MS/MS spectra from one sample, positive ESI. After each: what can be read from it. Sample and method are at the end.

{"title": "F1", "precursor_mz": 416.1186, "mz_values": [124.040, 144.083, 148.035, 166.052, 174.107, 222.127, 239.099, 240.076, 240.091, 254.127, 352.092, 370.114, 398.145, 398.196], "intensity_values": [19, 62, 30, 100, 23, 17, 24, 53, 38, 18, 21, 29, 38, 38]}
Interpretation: Mass differences fit CH2O2 to 370.114. Ranked ion formulas (unconfirmed): C21H23ClN3O2S+ 0.36. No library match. Eluted at 4.8 min.

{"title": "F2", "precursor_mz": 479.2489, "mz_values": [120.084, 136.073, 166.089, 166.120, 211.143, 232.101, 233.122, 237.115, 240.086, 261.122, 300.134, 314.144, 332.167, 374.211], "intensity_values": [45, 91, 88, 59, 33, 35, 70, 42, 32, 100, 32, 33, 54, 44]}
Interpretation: Formula: undetermined. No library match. Eluted at 4.7 min.

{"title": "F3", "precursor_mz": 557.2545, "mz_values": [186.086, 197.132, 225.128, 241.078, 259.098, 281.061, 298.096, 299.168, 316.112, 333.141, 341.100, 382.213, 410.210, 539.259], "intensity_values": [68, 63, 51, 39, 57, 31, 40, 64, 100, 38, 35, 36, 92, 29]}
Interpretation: Formula: undetermined. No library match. Eluted at 4.9 min.

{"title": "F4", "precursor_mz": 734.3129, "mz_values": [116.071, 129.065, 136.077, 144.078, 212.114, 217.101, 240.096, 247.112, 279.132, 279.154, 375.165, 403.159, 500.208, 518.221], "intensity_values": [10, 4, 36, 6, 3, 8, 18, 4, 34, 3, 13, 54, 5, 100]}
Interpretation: By mass alone: 136.077 C8H10NO+, 116.071 C5H10NO2+. Possible markers: 136.077 (tyrosine immonium). Formula: undetermined. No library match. Eluted at 4.8 min.

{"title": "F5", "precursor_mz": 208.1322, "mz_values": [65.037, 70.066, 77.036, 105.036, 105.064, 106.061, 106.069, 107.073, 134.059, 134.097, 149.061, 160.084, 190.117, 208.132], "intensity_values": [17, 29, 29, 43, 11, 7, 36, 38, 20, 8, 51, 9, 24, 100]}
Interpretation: Ion formula C12H18NO2+; adduct and structure open. Eluted at 4.8 min.

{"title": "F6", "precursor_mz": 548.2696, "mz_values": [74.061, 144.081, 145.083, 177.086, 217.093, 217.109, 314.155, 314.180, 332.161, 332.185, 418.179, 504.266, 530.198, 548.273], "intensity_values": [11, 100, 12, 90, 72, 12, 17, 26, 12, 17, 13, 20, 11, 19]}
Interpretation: By mass alone: 144.081 C10H10N+, 74.061 C3H8NO+. Formula: undetermined. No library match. Eluted at 4.8 min.

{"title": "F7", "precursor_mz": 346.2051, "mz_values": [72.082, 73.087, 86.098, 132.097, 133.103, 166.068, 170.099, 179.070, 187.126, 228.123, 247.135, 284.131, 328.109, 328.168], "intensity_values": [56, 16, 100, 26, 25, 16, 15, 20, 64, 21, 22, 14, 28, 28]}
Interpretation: By mass alone: 72.082 C4H10N+. Formula: undetermined. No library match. Eluted at 4.9 min.

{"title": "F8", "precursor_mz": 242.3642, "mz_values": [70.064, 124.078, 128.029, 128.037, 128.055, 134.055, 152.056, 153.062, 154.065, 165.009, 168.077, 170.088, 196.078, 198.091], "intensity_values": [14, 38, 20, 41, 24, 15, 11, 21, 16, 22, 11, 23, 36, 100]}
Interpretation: Formula: undetermined. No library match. Eluted at 4.7 min.

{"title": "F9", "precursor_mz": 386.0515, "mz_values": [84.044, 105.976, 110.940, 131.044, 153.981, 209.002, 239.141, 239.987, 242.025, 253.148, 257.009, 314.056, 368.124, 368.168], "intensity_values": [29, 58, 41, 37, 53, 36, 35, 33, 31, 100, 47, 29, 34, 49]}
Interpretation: Mass differences fit C5H7NO3 to 257.009. By mass alone: 84.044 C4H6NO+. Possible markers: 84.044 (glutamate or glutamine fragment). Formula: undetermined. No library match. Eluted at 4.7 min.

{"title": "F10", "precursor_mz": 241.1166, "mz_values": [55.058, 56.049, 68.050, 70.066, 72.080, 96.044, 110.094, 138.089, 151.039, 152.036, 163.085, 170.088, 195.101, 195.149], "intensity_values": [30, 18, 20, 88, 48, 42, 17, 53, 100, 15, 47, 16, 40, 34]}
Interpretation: By mass alone: 72.080 C4H10N+, 70.066 C4H8N+, 68.050 C4H6N+, 56.049 C3H6N+. Possible markers: 70.066 (proline immonium). Formula: undetermined. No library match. Eluted at 4.9 min.

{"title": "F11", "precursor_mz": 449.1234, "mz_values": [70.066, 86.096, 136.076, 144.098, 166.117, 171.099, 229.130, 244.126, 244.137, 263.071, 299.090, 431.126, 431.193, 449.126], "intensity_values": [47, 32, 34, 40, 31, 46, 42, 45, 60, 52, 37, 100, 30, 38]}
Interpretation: By mass alone: 86.096 C5H12N+, 70.066 C4H8N+. Possible markers: 86.096 (leucine or isoleucine immonium), 70.066 (proline immonium). Formula: undetermined. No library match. Eluted at 4.8 min.

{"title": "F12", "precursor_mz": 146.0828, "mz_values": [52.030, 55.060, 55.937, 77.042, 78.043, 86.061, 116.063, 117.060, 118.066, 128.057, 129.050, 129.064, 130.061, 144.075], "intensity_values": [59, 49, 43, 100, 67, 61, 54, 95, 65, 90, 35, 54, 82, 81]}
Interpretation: Mass differences fit C2H4O2 to 86.061. By mass alone: 86.061 C4H8NO+. Formula: undetermined. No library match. Eluted at 4.8 min.

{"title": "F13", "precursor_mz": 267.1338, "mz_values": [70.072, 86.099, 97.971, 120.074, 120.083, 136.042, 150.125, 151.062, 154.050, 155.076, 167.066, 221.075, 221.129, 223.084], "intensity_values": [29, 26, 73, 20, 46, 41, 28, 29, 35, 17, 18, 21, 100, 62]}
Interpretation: Mass differences fit CH2O2 to 221.129. Formula: undetermined. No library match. Eluted at 5.0 min.

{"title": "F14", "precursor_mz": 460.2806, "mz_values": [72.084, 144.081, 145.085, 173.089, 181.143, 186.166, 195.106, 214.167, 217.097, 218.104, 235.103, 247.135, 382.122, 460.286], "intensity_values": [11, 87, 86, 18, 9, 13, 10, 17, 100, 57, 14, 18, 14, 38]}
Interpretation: By mass alone: 144.081 C10H10N+. Formula: undetermined. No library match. Eluted at 4.8 min.

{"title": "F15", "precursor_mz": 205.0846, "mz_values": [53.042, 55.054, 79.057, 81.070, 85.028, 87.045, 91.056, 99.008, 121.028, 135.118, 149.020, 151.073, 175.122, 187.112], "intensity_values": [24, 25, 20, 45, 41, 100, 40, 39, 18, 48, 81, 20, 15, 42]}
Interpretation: By mass alone: 99.008 C4H3O3+, 87.045 C4H7O2+, 81.070 C6H9+, 55.054 C4H7+. Formula: undetermined. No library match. Eluted at 4.9 min.

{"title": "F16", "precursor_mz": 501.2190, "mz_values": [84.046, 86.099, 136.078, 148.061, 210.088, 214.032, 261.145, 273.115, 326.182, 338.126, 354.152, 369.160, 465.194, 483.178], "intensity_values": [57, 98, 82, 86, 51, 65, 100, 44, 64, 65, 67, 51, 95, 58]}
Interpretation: Formula: undetermined. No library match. Eluted at 4.7 min.

{"title": "F17", "precursor_mz": 272.0538, "mz_values": [81.033, 115.058, 125.035, 128.063, 152.045, 162.093, 170.059, 171.043, 180.051, 183.104, 185.022, 198.050, 212.107, 226.050], "intensity_values": [12, 8, 17, 17, 49, 13, 26, 15, 10, 13, 13, 40, 11, 100], "ann": ["C5H5O+ loss of C9H5NO4", "", "", "", "", "", "C11H8NO+ loss of C3H2O4", "", "", "", "", "", "", "C13H8NO3+ loss of CH2O2"]}
Interpretation: Best ion formula, uncertain: C14H10NO5+. Eluted at 4.9 min.

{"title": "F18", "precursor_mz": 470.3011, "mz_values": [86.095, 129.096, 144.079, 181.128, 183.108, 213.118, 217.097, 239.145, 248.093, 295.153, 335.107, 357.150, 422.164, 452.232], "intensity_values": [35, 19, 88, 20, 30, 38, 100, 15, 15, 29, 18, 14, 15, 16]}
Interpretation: By mass alone: 86.095 C5H12N+. Possible markers: 86.095 (leucine or isoleucine immonium). Formula: undetermined. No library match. Eluted at 4.9 min.

{"title": "F19", "precursor_mz": 279.1315, "mz_values": [65.040, 121.028, 149.024, 180.062, 201.045, 279.134], "intensity_values": [3, 9, 100, 11, 9, 14], "ann": ["", "C7H5O2+ loss of C5H15N2NaO2", "C8H5O3+ loss of C4H15N2NaO", "C7H11NNaO3+ loss of C5H9NO", "", "precursor"]}
Interpretation: Best ion formula, uncertain: C12H20N2NaO4+. This ion alone may not settle the call. Eluted at 5.0 min.

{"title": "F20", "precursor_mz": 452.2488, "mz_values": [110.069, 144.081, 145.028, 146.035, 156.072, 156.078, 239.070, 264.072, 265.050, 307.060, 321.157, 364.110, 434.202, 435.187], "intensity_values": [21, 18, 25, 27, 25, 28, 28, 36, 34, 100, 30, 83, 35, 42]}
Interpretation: Best ion formula, uncertain: C20H38NO10+. The call may need more than this one scan. Eluted at 4.8 min.

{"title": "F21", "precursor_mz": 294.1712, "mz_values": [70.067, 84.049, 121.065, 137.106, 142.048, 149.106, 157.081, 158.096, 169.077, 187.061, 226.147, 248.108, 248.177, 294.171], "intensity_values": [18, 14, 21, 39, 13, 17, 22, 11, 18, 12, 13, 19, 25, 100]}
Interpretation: Formula: undetermined. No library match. Eluted at 5.1 min.

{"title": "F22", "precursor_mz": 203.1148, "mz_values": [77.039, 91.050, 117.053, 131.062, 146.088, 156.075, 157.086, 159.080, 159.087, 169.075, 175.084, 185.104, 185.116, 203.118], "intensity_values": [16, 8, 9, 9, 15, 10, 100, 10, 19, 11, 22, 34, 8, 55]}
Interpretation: Mass differences fit H2O to 185.104, C2H4 to 175.084. By mass alone: 77.039 C6H5+. Formula: undetermined. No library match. Eluted at 4.9 min.

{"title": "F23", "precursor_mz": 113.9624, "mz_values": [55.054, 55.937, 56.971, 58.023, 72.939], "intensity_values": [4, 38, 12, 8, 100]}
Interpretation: Reads as inorganic or metal-containing ion. Eluted at 5.1 min.

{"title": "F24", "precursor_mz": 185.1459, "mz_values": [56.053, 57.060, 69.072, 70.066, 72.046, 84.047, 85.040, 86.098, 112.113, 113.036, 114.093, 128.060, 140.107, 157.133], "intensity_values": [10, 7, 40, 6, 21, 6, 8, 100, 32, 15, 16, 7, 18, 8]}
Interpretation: Formula: undetermined. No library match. Eluted at 4.9 min.

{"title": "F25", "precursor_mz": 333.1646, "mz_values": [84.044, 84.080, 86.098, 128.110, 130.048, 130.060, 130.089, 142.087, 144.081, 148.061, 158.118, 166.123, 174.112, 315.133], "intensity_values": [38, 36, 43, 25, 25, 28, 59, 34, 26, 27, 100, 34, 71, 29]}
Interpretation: By mass alone: 144.081 C10H10N+, 142.087 C7H12NO2+, 86.098 C5H12N+, 84.080 C5H10N+. Possible markers: 86.098 (leucine or isoleucine immonium), 84.080 (lysine or pipecolate immonium). Formula: undetermined. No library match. Eluted at 4.8 min.

{"title": "F26", "precursor_mz": 431.2126, "mz_values": [84.047, 86.097, 102.057, 130.051, 147.078, 151.038, 195.066, 206.985, 241.083, 258.115, 276.115, 316.142, 385.152, 385.174], "intensity_values": [47, 60, 36, 47, 48, 47, 31, 32, 61, 100, 26, 35, 26, 29], "ann": ["", "C5H12N+", "", "C5H8NO3+", "", "", "", "", "C10H13N2O5+ loss of C8H18N2O3", "", "", "", "", "C16H25N4O7+ loss of C2H6O"]}
Interpretation: Best ion formula, uncertain: C18H31N4O8+. Eluted at 4.7 min.

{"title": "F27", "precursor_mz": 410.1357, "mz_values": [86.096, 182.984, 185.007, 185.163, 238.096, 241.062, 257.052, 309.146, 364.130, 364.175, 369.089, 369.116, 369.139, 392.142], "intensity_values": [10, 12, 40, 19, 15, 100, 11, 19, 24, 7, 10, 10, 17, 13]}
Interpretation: Mass differences fit CH2O2 to 364.130. By mass alone: 86.096 C5H12N+. Formula: undetermined. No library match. Eluted at 4.9 min.

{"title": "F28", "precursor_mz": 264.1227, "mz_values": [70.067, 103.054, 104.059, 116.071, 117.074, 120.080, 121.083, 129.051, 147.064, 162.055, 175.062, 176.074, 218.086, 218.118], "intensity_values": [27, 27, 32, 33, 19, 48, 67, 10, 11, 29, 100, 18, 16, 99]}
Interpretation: Mass differences fit CH2O2 to 218.118. By mass alone: 116.071 C5H10NO2+, 103.054 C8H7+. Formula: undetermined. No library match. Eluted at 4.9 min.

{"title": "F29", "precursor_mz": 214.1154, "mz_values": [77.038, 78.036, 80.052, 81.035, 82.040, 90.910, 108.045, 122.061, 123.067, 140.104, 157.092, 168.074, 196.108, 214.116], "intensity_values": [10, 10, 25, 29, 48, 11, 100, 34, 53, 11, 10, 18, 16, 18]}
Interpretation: Mass differences fit C2H6O to 168.074. Formula: undetermined. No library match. Eluted at 5.0 min.

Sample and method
Source given for the study: vinegar
Mass spectrometer: Agilent 5977B,  TripleTOF5600
Material: commercial vinegar
Dataset: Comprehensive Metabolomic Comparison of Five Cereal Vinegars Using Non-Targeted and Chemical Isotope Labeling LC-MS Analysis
